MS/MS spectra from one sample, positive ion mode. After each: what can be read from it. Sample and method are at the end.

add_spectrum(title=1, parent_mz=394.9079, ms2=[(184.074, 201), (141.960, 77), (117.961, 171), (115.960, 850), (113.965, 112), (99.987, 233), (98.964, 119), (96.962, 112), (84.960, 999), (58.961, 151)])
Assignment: Reads as inorganic or metal-containing ion. (p = 0.65).

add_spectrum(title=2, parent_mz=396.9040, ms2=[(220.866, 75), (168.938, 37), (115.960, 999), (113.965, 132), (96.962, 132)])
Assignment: Reads as inorganic or metal-containing ion. (p = 0.65).

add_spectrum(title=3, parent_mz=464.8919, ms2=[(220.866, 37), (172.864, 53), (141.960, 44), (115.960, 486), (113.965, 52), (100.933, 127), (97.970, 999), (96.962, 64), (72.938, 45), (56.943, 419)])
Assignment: Reads as inorganic or metal-containing ion. (p = 0.80).

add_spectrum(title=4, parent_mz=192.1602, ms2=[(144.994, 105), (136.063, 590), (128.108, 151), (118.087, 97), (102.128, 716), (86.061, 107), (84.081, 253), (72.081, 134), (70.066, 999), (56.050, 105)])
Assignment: Tentative composition C9H22NO3+. (p = 0.85).
Peak formulas, by exact mass: 56.050 = C3H6N+; 70.066 = C4H8N+; 72.081 = C4H10N+; 84.081 = C5H10N+; 86.061 = C4H8NO+; 102.128 = C6H16N+ (C3H6O3 lost); 118.087 = C5H12NO2+ (C4H10O lost); 128.108 = C7H14NO+ (C2H8O2 lost)

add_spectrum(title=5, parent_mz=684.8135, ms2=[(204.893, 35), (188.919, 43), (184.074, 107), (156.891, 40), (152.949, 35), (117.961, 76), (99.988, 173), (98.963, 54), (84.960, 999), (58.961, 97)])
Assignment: Reads as inorganic or metal-containing ion. (p = 0.65).

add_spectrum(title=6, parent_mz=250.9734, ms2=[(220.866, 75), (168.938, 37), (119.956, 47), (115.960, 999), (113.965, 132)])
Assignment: Reads as inorganic or metal-containing ion. (p = 0.65).

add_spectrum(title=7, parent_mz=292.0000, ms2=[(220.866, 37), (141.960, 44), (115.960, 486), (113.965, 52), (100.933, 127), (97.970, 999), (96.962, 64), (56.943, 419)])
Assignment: Reads as inorganic or metal-containing ion. (p = 0.65).

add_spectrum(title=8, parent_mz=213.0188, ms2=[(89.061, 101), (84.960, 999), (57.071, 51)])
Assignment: Reads as inorganic or metal-containing ion. (p = 0.80).

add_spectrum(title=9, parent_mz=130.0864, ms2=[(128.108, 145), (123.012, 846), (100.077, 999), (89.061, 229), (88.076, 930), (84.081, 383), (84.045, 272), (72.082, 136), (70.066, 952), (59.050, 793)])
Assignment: C6H12NO2+; most likely C6H11NO2 as [M+H]+. No structure assigned. (p = 0.74).
Peak formulas, by exact mass: 59.050 = C3H7O+ (C3H5NO lost); 70.066 = C4H8N+ (C2H4O2 lost); 72.082 = C4H10N+ (C2H2O2 lost); 84.045 = C4H6NO+ (C2H6O lost); 84.081 = C5H10N+ (CH2O2 lost); 88.076 = C4H10NO+ (C2H2O lost); 89.061 = C4H9O2+ (C2H3N lost); 100.077 = C5H10NO+ (CH2O lost)

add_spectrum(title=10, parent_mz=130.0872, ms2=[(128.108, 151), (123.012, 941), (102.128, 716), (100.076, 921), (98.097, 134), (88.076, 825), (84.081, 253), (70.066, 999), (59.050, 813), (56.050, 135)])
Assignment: C6H12NO2+; most likely C6H11NO2 as [M+H]+. No structure assigned. (p = 0.74).
Peak formulas, by exact mass: 56.050 = C3H6N+ (C3H6O2 lost); 59.050 = C3H7O+ (C3H5NO lost); 70.066 = C4H8N+ (C2H4O2 lost); 84.081 = C5H10N+ (CH2O2 lost); 88.076 = C4H10NO+ (C2H2O lost); 100.076 = C5H10NO+ (CH2O lost)

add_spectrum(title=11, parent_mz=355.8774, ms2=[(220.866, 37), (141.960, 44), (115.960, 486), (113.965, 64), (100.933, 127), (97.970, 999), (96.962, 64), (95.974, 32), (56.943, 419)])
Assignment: Reads as inorganic or metal-containing ion. (p = 0.80).
